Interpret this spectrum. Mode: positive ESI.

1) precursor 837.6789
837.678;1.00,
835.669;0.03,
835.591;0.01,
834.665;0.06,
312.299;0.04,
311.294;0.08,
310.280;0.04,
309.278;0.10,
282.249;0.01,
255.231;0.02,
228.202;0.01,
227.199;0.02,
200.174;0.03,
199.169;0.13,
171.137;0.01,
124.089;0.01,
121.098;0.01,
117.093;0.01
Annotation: Small ions: 171.137 C10H19O2+. tR 8.7 min.

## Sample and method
Species: Homo sapiens
Instrument: maXis
Method: maXis QTOF LC-MS
Title: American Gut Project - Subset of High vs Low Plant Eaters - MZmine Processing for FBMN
